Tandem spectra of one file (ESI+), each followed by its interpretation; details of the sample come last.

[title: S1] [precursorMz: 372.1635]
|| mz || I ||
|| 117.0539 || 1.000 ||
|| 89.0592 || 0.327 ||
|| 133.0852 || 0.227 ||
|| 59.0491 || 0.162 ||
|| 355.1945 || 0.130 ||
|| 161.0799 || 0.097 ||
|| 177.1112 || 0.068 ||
Fragment formulas: 133.0852 C6H13O3+, 117.0539 C5H9O3+, 89.0592 C4H9O2+. Tentative composition C17H26NO8+. Estimated probability 0.81. It comes off at 3.8 min.

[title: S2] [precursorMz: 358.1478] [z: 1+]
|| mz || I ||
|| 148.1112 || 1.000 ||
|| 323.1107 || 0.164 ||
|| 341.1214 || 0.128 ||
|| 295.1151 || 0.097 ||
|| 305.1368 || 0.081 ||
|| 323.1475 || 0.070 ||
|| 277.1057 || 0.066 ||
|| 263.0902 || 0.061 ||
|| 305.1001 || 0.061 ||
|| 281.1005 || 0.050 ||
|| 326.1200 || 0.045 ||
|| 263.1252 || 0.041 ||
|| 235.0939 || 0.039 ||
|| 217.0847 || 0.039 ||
Losses from the precursor: NH3 to 341.1214, H2O + NH3 to 323.1107. The ion is C16H24NO8+. A better scan would help confirm this. Estimated probability 0.96. It comes off at 3.9 min.

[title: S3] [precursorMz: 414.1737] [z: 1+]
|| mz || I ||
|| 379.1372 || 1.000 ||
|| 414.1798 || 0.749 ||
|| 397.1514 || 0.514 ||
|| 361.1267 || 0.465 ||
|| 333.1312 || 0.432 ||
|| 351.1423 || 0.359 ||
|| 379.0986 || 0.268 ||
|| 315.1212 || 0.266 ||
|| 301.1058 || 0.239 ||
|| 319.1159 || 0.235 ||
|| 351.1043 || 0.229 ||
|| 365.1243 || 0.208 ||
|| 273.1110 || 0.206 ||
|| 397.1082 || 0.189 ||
Losses from the precursor: H2O + NH3 to 379.1372. It comes off at 3.8 min.

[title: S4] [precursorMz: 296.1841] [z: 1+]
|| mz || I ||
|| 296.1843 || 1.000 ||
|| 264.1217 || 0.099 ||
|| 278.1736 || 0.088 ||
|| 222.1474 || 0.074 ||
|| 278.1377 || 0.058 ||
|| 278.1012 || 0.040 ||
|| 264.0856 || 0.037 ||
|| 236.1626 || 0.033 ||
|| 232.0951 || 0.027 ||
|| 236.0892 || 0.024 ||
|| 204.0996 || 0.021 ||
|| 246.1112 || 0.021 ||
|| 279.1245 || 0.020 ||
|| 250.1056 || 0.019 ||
Losses from the precursor: H2O to 278.1736, C2H4O2 to 236.1626. The ion is C16H26NO4+. A better scan would help confirm this. It comes off at 3.6 min.

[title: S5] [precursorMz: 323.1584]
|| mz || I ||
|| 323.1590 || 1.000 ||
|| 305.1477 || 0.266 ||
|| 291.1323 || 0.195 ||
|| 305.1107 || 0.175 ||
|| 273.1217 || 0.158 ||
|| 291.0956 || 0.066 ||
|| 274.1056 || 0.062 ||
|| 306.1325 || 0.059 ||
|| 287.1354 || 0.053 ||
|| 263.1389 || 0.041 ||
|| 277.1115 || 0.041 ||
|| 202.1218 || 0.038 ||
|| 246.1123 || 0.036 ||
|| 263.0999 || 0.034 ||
Losses from the precursor: NH3 to 306.1325, H2O to 305.1477, CH4O to 291.1323. Tentative composition C16H23N2O5+. Estimated probability 0.81. It comes off at 3.4 min.

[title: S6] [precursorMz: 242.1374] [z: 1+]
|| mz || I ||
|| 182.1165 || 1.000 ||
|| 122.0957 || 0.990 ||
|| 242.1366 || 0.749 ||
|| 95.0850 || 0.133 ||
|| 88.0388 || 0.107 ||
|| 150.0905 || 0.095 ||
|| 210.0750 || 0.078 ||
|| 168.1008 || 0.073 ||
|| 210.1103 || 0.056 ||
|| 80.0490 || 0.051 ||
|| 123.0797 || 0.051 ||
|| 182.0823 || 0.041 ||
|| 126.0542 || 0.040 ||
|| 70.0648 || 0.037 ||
Losses from the precursor: C2H4O2 to 182.1165. Main product ions: 182.1165 C10H16NO2+, 122.0957 C8H12N+. Tentatively C=C(C)C1CNC(C(=O)OC)C1CC(=O)OC (C12H19NO4, [M+H]+). Class: Carboxylic acids and derivatives. Estimated probability 0.51. It comes off at 3.5 min.
Structure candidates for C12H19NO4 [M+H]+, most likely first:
  C=C(C)C1CNC(C(=O)OC)C1CC(=O)OC 0.51
  none of these 0.49

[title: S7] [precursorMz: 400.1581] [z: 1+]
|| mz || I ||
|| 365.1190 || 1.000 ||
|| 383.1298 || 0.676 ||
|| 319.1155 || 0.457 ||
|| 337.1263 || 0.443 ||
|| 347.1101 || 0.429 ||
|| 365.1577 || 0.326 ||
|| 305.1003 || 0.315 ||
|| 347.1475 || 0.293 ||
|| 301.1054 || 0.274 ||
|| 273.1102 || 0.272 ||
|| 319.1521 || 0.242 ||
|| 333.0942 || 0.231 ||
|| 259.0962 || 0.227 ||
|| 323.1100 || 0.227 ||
Peaks explained: 347.1101 C18H19O7+, 337.1263 C17H21O7+, 319.1155 C17H19O6+, 305.1003 C16H17O6+, 301.1054 C17H17O5+, 273.1102 C16H17O4+. Likely formula C18H22O9 ([M+NH4]+, ion C18H26NO9+). Estimated probability 0.96. It comes off at 3.8 min.

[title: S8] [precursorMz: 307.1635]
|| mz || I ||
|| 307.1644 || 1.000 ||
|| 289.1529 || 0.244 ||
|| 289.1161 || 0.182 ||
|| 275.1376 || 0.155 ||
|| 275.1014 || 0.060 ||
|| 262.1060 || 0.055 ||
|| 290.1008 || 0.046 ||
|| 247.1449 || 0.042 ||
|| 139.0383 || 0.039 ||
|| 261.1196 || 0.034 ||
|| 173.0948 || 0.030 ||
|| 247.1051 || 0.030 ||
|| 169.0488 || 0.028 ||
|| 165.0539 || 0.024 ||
Losses from the precursor: H2O to 289.1529, CH4O to 275.1376, C2H7N to 262.1060. Assigned ions: 289.1529 C16H21N2O3+, 275.1376 C15H19N2O3+, 262.1060 C14H16NO4+, 173.0948 C12H13O+, 169.0488 C8H9O4+, 139.0383 C7H7O3+. Likely formula C16H22N2O4 ([M+H]+, ion C16H23N2O4+). Estimated probability 0.84. It comes off at 3.8 min.

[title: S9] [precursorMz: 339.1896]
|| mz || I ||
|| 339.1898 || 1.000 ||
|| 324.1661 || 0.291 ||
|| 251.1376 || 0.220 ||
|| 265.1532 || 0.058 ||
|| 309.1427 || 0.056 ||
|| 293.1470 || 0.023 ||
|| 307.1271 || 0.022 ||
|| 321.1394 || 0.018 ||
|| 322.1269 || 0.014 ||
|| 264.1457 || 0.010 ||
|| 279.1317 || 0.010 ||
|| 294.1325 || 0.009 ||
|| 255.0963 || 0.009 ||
Tentative composition C17H27N2O5+. This ion alone may not settle the call. Estimated probability 0.67. It comes off at 3.9 min.

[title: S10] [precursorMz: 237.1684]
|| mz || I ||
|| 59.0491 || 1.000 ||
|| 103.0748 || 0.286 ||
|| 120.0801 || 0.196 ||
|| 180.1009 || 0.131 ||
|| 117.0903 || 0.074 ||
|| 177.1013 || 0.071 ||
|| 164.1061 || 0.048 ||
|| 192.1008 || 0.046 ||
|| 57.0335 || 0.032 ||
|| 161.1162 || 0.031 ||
Formula candidates: C11H25O5+, score 0.50. If right, neutral C11H24O5, [M+H]+. Assuming C11H25O5+: main product ions: 103.0748 C5H11O2+, 59.0491 C3H7O+. It comes off at 3.8 min.

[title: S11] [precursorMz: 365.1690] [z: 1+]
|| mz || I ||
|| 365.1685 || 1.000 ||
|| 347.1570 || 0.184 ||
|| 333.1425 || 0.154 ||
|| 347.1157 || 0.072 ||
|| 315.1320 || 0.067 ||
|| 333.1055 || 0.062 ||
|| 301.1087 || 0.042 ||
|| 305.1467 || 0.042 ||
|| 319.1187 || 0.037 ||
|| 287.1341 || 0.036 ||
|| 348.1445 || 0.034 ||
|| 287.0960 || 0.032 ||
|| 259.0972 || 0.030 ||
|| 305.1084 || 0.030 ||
Losses from the precursor: CH4O to 333.1425. Tentative composition C18H25N2O6+. A better scan would help confirm this. It comes off at 3.8 min.

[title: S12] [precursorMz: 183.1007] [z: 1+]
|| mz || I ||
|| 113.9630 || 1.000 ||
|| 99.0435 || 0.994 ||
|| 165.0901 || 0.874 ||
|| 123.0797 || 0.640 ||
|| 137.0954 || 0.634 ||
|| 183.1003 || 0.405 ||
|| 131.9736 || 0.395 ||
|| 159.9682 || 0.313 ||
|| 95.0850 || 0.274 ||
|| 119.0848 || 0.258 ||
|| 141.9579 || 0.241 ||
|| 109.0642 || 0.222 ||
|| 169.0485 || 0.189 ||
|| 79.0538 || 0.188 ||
Losses from the precursor: H2O to 165.0901, CH2O2 to 137.0954, C2H4O2 to 123.0797, CH2O2 + H2O to 119.0848. Fragments: 165.0901 C10H13O2+, 137.0954 C9H13O+, 123.0797 C8H11O+, 119.0848 C9H11+, 99.0435 C5H7O2+, 95.0850 C7H11+. Likely formula C10H14O3 ([M+H]+, ion C10H15O3+). Estimated probability 0.81. It comes off at 3.7 min.

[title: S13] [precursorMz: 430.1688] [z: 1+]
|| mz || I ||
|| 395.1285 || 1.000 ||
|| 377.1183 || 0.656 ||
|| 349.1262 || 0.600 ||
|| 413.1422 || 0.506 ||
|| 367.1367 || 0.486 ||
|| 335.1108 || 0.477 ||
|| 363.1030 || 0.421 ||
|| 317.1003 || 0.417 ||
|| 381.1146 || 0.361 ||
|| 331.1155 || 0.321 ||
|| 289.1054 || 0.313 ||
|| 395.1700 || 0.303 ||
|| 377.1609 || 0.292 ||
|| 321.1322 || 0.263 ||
Losses from the precursor: NH3 to 413.1422. Peaks explained: 413.1422 C19H25O10+, 367.1367 C18H23O8+, 349.1262 C18H21O7+, 335.1108 C17H19O7+. Likely formula C19H24O10 ([M+NH4]+, ion C19H28NO10+). Estimated probability 0.97. It comes off at 4.1 min.

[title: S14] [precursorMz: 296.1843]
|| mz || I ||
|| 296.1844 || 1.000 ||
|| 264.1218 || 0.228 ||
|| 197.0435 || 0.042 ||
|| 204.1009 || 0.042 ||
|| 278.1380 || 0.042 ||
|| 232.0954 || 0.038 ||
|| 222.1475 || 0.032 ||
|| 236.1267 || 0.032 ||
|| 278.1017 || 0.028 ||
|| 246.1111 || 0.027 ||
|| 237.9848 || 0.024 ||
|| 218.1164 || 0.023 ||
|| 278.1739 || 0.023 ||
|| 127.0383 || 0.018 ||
Losses from the precursor: H2O to 278.1739. The ion is C16H26NO4+. A better scan would help confirm this. It comes off at 3.7 min.

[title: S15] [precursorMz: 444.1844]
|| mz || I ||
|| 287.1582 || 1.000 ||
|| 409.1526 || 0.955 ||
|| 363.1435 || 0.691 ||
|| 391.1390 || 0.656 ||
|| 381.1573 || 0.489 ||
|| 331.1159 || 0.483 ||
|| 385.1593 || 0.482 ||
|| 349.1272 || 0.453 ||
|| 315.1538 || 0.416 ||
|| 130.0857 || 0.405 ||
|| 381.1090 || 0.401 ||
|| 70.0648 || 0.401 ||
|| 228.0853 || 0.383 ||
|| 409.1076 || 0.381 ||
Main product ions: 349.1272 C18H21O7+, 331.1159 C18H19O6+, 228.0853 C10H14NO5+. Tentative composition C20H30NO10+. It comes off at 3.9 min.

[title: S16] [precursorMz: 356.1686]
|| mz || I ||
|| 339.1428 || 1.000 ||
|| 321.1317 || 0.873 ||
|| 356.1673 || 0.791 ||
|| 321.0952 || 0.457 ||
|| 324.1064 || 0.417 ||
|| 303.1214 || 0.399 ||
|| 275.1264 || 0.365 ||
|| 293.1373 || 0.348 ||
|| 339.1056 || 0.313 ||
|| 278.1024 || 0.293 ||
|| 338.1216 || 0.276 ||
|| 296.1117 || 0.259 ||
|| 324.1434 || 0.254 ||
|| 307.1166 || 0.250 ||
Losses from the precursor: NH3 to 339.1428, CH4O to 324.1434, H2O + NH3 to 321.1317. Tentative composition C17H26NO7+. This ion alone may not settle the call. Estimated probability 0.70. It comes off at 4.2 min.

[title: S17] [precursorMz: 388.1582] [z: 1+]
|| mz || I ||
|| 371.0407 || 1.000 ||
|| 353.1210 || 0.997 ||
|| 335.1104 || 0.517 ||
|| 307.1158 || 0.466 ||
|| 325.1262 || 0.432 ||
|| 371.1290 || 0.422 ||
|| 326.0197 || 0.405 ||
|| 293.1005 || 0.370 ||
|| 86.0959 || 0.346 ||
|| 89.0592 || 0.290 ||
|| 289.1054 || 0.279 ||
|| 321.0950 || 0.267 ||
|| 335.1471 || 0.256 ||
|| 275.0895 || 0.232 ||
Losses from the precursor: H2O + NH3 to 353.1210. The ion is C17H26NO9+. Class: Prenol lipids. Estimated probability 1.00. It comes off at 3.7 min.

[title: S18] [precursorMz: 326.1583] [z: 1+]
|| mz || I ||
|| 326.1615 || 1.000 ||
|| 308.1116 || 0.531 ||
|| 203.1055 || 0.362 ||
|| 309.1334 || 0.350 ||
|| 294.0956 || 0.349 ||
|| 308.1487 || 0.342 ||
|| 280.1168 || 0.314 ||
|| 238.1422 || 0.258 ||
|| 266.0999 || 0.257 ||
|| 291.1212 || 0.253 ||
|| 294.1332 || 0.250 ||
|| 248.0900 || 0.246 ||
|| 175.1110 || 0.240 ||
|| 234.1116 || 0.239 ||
Losses from the precursor: H2O to 308.1487, CH4O to 294.1332, H2O + NH3 to 291.1212, C2H6O to 280.1168. It comes off at 3.8 min.

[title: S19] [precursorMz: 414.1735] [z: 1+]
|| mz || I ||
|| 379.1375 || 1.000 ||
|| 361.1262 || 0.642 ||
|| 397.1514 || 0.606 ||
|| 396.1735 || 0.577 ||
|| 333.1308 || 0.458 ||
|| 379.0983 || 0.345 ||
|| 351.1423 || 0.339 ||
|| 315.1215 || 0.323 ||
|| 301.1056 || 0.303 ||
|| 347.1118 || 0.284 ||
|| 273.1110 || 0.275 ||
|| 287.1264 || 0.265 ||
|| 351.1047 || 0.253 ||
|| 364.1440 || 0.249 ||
Losses from the precursor: H2O + NH3 to 379.1375. Main product ions: 379.1375 C19H23O8+, 361.1262 C19H21O7+, 351.1423 C18H23O7+, 333.1308 C18H21O6+, 315.1215 C18H19O5+, 301.1056 C17H17O5+. Tentative composition C19H28NO9+. Estimated probability 0.85. It comes off at 3.9 min.

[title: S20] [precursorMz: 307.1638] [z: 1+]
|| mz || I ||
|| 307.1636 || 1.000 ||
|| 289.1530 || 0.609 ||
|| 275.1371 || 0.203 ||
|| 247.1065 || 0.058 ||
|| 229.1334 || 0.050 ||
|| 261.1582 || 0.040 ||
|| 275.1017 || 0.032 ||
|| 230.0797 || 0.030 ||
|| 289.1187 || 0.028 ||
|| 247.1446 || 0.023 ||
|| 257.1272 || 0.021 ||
Losses from the precursor: H2O to 289.1530, CH4O to 275.1371. Main product ions: 289.1530 C16H21N2O3+, 275.1371 C15H19N2O3+, 261.1582 C15H21N2O2+, 247.1065 C13H15N2O3+. Likely formula C16H22N2O4 ([M+H]+, ion C16H23N2O4+). Estimated probability 0.87. It comes off at 3.9 min.

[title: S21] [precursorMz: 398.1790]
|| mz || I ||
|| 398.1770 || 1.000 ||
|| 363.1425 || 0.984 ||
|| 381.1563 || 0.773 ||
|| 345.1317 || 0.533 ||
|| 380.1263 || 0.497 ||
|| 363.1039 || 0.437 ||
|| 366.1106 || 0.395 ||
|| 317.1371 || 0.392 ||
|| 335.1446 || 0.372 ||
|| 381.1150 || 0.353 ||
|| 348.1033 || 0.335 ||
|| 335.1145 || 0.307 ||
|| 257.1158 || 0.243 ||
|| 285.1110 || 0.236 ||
Losses from the precursor: H2O + NH3 to 363.1425. Tentative composition C19H28NO8+. This ion alone may not settle the call. It comes off at 3.9 min.

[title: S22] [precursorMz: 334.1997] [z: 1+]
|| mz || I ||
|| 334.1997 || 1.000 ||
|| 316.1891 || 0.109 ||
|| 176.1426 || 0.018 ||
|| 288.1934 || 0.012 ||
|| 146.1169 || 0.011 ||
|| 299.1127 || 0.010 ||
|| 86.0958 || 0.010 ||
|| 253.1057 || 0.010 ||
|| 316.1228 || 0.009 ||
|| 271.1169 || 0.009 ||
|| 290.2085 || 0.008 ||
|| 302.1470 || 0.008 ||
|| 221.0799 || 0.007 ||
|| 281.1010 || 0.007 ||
Losses from the precursor: H2O to 316.1891, CH2O2 to 288.1934. Fragments: 316.1891 C19H26NO3+, 288.1934 C18H26NO2+, 176.1426 C12H18N+, 146.1169 C7H16NO2+. Likely formula C19H27NO4 ([M+H]+, ion C19H28NO4+). Estimated probability 0.84. It comes off at 3.7 min.

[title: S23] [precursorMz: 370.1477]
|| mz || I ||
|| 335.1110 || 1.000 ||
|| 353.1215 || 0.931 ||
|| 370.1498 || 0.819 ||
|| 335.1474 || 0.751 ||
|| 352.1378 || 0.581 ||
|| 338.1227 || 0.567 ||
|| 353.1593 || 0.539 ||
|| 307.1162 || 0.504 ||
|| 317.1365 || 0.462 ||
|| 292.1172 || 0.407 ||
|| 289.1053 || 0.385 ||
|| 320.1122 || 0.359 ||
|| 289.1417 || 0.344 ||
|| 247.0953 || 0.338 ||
Losses from the precursor: NH3 to 353.1215, H2O to 352.1378, CH4O to 338.1227, H2O + NH3 to 335.1110. It comes off at 4.0 min.

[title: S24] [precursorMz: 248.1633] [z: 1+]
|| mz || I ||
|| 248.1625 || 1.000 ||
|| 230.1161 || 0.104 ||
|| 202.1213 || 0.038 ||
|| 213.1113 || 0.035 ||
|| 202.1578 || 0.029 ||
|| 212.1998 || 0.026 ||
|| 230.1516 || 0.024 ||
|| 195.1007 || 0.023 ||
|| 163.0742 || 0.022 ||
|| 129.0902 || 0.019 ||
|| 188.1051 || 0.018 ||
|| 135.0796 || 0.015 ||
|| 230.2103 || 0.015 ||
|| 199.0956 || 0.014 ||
Losses from the precursor: H2O to 230.1516, CH2O2 to 202.1578, C2H6O to 202.1213. Peaks explained: 202.1578 C14H20N+, 202.1213 C13H16NO+, 163.0742 C10H11O2+. Tentative composition C15H22NO2+. It comes off at 3.7 min.

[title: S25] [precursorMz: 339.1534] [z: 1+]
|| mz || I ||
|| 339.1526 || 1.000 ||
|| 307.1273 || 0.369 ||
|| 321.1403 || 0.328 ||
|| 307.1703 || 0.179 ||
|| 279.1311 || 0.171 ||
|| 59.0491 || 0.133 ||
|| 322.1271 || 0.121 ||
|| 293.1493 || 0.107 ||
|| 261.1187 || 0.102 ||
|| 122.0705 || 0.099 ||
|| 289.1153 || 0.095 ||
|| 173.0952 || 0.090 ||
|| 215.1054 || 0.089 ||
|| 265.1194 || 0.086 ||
Losses from the precursor: NH3 to 322.1271, CH4O to 307.1273, CH2O2 to 293.1493. Peaks explained: 322.1271 C16H20NO6+, 307.1273 C15H19N2O5+, 59.0491 C3H7O+. Tentative composition C16H23N2O6+. Estimated probability 0.65. It comes off at 3.7 min.

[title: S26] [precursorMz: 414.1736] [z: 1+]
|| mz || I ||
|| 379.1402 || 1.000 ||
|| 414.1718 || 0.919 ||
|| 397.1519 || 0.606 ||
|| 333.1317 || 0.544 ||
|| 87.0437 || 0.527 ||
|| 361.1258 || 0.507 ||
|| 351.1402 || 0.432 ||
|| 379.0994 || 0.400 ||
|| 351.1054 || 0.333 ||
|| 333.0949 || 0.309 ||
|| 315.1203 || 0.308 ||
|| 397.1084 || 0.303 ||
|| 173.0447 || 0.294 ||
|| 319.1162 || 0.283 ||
Likely formula C19H24O9 ([M+NH4]+, ion C19H28NO9+). Estimated probability 0.96. It comes off at 3.6 min.

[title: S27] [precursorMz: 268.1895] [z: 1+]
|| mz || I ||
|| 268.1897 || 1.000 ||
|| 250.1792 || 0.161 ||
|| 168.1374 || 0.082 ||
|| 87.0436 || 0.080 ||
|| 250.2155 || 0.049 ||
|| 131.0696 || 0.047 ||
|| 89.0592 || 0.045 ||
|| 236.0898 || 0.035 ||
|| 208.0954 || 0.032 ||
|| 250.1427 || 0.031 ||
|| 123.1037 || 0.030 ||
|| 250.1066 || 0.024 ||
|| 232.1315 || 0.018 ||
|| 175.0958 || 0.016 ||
Losses from the precursor: H2O to 250.1792. Fragment formulas: 250.1792 C15H24NO2+, 168.1374 C10H18NO+, 131.0696 C6H11O3+, 87.0436 C4H7O2+. Likely formula C15H25NO3 ([M+H]+, ion C15H26NO3+). Estimated probability 0.85. It comes off at 3.4 min.

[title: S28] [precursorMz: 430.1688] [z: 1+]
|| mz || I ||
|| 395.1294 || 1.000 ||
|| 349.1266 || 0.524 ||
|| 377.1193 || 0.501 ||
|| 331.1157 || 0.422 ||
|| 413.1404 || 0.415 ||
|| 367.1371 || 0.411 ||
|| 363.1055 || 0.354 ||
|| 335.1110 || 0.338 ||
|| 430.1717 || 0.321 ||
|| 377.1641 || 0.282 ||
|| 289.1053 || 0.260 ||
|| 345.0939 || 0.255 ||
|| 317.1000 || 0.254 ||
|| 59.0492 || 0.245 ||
Fragment formulas: 349.1266 C18H21O7+, 331.1157 C18H19O6+. Likely formula C19H24O10 ([M+NH4]+, ion C19H28NO10+). Estimated probability 0.90. It comes off at 3.8 min.

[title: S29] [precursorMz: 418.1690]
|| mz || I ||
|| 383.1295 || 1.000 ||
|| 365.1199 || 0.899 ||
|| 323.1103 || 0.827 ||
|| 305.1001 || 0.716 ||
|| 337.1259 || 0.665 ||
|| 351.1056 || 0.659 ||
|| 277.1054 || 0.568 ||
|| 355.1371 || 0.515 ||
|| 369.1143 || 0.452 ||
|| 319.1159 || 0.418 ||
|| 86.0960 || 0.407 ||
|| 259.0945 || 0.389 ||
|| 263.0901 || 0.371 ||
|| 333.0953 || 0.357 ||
Assigned ions: 355.1371 C17H23O8+, 351.1056 C17H19O8+, 337.1259 C17H21O7+, 323.1103 C16H19O7+, 305.1001 C16H17O6+, 277.1054 C15H17O5+. The ion is C18H28NO10+. Estimated probability 0.98. It comes off at 4.1 min.

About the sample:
Source given for the study: environmental samples
Preparation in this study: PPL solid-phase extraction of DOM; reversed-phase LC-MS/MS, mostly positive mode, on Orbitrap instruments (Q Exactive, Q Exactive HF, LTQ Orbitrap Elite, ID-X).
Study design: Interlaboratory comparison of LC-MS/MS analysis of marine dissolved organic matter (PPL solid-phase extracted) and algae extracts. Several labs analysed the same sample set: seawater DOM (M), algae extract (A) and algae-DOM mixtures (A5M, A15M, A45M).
Run details: method: laboratory 30; extract: PPL solid-phase extraction; material: algae extract 5% in marine DOM
Project: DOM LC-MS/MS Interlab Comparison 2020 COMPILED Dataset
